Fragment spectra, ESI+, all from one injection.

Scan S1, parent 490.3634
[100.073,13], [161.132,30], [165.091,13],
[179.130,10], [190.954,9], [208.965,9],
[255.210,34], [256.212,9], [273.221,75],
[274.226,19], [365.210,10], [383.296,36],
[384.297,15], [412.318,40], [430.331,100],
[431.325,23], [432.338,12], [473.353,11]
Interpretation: Best ion formula, uncertain: C30H49O5+. What was isolated is the M+1 isotope of that ion. Estimated probability 0.55. It comes off at 229 s.

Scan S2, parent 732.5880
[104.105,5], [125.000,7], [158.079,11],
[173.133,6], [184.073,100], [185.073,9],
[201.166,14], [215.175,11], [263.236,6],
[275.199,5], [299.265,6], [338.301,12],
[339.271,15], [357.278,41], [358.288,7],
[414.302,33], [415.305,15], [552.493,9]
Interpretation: Probably PC O-33:1, C41H82NO7P, as [M+H]+. Estimated probability 0.76. It comes off at 804 s.
Annotated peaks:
  125.000 = C2H6O4P+
  173.133 = C13H17+
  263.236 = C18H31O+
  275.199 = C18H27O2+
  339.271 = C24H35O+
  357.278 = C24H37O2+
  414.302 = C19H45NO6P+

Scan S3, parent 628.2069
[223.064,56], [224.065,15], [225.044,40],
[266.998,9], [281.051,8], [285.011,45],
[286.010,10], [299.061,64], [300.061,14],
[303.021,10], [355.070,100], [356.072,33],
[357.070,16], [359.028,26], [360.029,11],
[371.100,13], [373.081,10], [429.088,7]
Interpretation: Reads as siloxane background ion. A better scan would help confirm this. Estimated probability 0.90. It comes off at 792 s.

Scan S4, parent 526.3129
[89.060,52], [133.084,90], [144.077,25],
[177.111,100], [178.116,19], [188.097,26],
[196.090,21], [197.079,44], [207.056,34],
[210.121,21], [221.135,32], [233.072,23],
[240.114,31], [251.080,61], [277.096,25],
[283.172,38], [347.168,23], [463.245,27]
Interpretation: Ion C29H45NNaO6+, likely [M+Na]+ of C29H45NO6; structure open. This ion alone may not settle the call. Estimated probability 0.84. It comes off at 192 s.
Annotated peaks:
  144.077 = C8H11NNa+
  283.172 = C19H23O2+

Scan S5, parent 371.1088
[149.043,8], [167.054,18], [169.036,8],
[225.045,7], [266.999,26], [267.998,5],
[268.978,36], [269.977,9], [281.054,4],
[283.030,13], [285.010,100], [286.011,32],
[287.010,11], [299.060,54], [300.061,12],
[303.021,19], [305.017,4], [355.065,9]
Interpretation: Reads as siloxane background ion. Estimated probability 0.95. It comes off at 706 s.

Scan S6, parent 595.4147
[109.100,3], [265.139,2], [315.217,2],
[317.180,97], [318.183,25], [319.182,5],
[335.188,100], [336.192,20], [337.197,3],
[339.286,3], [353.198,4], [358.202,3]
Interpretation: Best ion formula, uncertain: C36H60KO4+. This ion alone may not settle the call. Much of the strong signal is not assigned to this ion. It comes off at 589 s.

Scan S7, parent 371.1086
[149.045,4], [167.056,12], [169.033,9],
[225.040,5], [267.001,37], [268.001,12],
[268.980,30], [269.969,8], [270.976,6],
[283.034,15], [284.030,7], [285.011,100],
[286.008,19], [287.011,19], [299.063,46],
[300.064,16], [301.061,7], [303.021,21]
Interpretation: Reads as siloxane background ion. Estimated probability 0.95. It comes off at 793 s.

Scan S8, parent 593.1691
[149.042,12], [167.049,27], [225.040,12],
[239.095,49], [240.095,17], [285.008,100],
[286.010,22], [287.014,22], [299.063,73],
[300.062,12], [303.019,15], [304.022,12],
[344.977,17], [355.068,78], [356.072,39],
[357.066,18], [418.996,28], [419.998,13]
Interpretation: Reads as siloxane background ion. Estimated probability 0.95. It comes off at 794 s.

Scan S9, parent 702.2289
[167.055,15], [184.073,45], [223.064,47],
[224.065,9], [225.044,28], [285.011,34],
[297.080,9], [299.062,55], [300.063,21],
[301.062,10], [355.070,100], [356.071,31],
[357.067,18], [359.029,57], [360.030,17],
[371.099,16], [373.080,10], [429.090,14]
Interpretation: Reads as siloxane background ion. Estimated probability 0.95. It comes off at 866 s.

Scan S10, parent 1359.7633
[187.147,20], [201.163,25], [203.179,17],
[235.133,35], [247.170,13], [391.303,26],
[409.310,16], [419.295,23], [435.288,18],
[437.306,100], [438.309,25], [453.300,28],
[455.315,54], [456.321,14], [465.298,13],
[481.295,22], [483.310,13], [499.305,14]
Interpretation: [M+H]+ of C72H110O24; probably Coreanoside F1, CC1CCC2(C(=O)OC3OC(CO)C(O)C(O)C3O)CCC3(C)C(=CCC4C5(C)CC(O)C(O)C(C)(C(=O)OC6C(O)CC7(C)C(CCC8(C)C7CC=C7C9C(C(=O)OC%10OC(CO)C(O)C(O)C%10O)(CCC(C)C9(C)O)CCC78C)C6(CO)C(=O)O)C5CCC43C)C2C1(C)O or a near isomer. Estimated probability 0.84. It comes off at 230 s.
Annotated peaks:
  187.147 = C14H19+
  201.163 = C15H21+
  203.179 = C15H23+
  235.133 = C14H19O3+
  247.170 = C16H23O2+
  409.310 = C28H41O2+
  435.288 = C29H39O3+
  453.300 = C29H41O4+
  455.315 = C29H43O4+
  465.298 = C30H41O4+
Chance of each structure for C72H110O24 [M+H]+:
  0.26 Coreanoside F1, CC1CCC2(C(=O)OC3OC(CO)C(O)C(O)C3O)CCC3(C)C(=CCC4C5(C)CC(O)C(O)C(C)(C(=O)OC6C(O)CC7(C)C(CCC8(C)C7CC=C7C9C(C(=O)OC%10OC(CO)C(O)C(O)C%10O)(CCC(C)C9(C)O)CCC78C)C6(CO)C(=O)O)C5CCC43C)C2C1(C)O
  0.07 CC1(C)CCC2(C(=O)OC3OC(CO)C(O)C(O)C3O)CCC3(C)C(=CCC4C5(C)CC(O)C(O)C(C)(C(=O)OC6C(O)CC7(C)C(CCC8(C)C7CC=C7C9C(O)C(C)(C)CCC9(C(=O)OC9OC(CO)C(O)C(O)C9O)CCC78C)C6(CO)C(=O)O)C5CCC43C)C2C1O
  0.67 not listed

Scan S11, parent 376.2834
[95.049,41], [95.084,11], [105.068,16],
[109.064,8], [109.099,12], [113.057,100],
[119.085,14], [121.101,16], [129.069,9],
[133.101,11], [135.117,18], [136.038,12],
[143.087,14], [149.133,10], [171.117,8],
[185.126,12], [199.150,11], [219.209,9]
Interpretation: Best ion formula, uncertain: C23H38NO3+. A better scan would help confirm this. Estimated probability 0.86. It comes off at 624 s.
Annotated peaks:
  95.049 = C6H7O+
  95.084 = C7H11+
  109.064 = C7H9O+
  119.085 = C9H11+
  121.101 = C9H13+
  129.069 = C10H9+
  133.101 = C10H13+
  135.117 = C10H15+
  136.038 = C7H6NO2+
  143.087 = C11H11+
  149.133 = C11H17+
  171.117 = C13H15+
  199.150 = C15H19+ (loss of C8H19NO3)
  219.209 = C16H27+ (loss of C7H11NO3)

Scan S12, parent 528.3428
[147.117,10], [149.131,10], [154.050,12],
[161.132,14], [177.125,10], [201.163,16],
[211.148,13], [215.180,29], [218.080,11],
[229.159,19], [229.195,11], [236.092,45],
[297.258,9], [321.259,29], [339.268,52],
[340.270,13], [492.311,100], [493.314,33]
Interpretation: Best ion formula, uncertain: C26H52NNaO6P+. This ion alone may not settle the call. Estimated probability 0.75. It comes off at 384 s.
Annotated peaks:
  147.117 = C11H15+
  154.050 = C7H8NO3+
  161.132 = C12H17+
  215.180 = C16H23+
  229.159 = C16H21O+

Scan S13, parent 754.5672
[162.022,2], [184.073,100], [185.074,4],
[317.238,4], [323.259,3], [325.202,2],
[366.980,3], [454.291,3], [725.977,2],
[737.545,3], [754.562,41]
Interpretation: Best ion formula, uncertain: C43H81NO7P+. It comes off at 829 s.
Annotated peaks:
  184.073 = C5H15NO4P+

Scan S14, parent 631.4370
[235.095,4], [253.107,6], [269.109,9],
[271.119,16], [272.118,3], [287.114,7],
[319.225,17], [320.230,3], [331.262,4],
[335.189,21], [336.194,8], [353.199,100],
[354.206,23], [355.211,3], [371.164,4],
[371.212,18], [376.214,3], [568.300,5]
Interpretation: Best ion formula, uncertain: C36H64KO6+. This ion alone may not settle the call. Estimated probability 0.52. It comes off at 497 s.
Annotated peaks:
  235.095 = C13H15O4+
  253.107 = C13H17O5+
  271.119 = C13H19O6+
  319.225 = C20H31O3+
  353.199 = C19H29O6+

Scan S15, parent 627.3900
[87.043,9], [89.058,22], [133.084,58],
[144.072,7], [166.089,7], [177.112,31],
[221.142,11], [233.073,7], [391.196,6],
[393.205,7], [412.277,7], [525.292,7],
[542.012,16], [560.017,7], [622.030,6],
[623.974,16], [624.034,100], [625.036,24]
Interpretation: Best ion formula, uncertain: C30H59O13+. A better scan would help confirm this. Much of the strong signal is not assigned to this ion. It comes off at 206 s.

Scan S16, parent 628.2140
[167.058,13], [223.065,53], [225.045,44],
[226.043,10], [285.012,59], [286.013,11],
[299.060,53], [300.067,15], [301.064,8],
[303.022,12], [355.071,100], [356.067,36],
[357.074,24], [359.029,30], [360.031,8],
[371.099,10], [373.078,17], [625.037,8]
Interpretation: Reads as siloxane background ion. A better scan would help confirm this. Estimated probability 0.91. It comes off at 791 s.

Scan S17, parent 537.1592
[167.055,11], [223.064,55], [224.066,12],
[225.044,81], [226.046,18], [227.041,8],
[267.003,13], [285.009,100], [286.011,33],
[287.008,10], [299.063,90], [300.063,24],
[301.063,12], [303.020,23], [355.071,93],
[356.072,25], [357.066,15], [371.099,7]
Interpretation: Reads as siloxane background ion. Estimated probability 0.95. It comes off at 706 s.

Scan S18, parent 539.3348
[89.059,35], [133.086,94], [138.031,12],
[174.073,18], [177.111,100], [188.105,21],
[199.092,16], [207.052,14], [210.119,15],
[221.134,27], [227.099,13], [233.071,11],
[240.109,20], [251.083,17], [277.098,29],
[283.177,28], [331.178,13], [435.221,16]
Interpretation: Best ion formula, uncertain: C31H48NaO6+. This ion alone may not settle the call. Estimated probability 0.53. It comes off at 194 s.
Annotated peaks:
  199.092 = C8H16NaO4+
  221.134 = C17H17+

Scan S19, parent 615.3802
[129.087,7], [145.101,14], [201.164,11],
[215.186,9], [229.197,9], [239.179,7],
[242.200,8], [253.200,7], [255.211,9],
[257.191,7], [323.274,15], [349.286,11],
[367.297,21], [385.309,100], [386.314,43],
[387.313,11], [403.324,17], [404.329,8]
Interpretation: Ion C32H55O11+, likely [M+H]+ of C32H54O11; structure open. Estimated probability 0.87. It comes off at 233 s.
Annotated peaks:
  145.101 = C11H13+
  201.164 = C15H21+
  229.197 = C17H25+
  239.179 = C18H23+
  255.211 = C19H27+
  257.191 = C18H25O+
  323.274 = C24H35+
  385.309 = C26H41O2+
  403.324 = C26H43O3+

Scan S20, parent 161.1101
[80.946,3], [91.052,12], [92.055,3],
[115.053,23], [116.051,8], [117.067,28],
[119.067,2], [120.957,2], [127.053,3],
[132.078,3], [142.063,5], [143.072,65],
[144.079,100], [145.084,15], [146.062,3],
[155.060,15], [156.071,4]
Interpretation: Likely Tryptamine, NCCc1c[nH]c2ccccc12 (C10H12N2, [M+H]+). Estimated probability 0.82. It comes off at 40 s.
Annotated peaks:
  115.053 = C9H7+ (loss of CH6N2)
  116.051 = C8H6N+ (loss of C2H7N)
  144.079 = C10H10N+ (loss of NH3)
Chance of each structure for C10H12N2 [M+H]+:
  0.82 Tryptamine, NCCc1c[nH]c2ccccc12
  0.18 not listed

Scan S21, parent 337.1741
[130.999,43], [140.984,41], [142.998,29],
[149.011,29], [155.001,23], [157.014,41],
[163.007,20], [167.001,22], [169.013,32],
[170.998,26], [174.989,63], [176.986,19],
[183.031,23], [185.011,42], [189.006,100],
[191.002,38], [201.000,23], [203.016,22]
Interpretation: Reads as metal adduct ion. A better scan would help confirm this. Estimated probability 0.64. It comes off at 648 s.

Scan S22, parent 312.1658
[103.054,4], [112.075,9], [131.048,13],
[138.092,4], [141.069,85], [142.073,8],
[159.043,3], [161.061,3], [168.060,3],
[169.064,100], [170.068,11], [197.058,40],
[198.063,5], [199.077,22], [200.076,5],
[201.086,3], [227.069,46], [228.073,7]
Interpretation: Best ion formula, uncertain: C16H26NO3S+. Estimated probability 0.63. It comes off at 366 s.
Annotated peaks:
  103.054 = C8H7+
  112.075 = C6H10NO+
  131.048 = C9H7O+ (loss of C7H19NO2S)
  141.069 = C11H9+ (loss of C5H17NO3S)
  169.064 = C12H9O+ (loss of C4H17NO2S)
  199.077 = C10H15O2S+ (loss of C6H11NO)
  200.076 = C9H14NO2S+ (loss of C7H12O)

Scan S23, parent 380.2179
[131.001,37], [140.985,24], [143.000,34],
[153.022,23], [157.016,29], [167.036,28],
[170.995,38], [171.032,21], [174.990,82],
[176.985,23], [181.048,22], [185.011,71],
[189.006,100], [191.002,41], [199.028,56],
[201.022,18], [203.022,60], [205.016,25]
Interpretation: Reads as metal adduct ion. Estimated probability 0.65. It comes off at 714 s.

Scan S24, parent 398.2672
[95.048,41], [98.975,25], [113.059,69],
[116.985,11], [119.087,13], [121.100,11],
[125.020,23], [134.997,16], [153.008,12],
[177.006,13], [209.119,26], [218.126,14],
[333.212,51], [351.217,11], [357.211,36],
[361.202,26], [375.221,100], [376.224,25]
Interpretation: Best ion formula, uncertain: C23H37NNaO3+. This ion alone may not settle the call. Much of the strong signal is not assigned to this ion. It comes off at 625 s.

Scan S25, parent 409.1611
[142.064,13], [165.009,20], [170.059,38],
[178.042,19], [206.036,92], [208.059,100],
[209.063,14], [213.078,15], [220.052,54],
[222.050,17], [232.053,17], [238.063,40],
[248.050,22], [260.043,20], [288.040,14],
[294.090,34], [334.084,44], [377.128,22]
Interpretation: Reads as metal adduct ion. Estimated probability 0.68. It comes off at 219 s.

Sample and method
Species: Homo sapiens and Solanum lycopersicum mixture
Mass spectrometer: maXis
Study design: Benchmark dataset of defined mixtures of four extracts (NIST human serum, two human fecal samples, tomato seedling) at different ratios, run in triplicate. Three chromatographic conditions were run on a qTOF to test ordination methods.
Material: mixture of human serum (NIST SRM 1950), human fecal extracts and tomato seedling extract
Serum percent: 75
Extract: 70/30 methanol/water, SPE Oasis HLB
Project: Gradient benchmark dataset for ordination methods (q-TOF data only)
Keywords: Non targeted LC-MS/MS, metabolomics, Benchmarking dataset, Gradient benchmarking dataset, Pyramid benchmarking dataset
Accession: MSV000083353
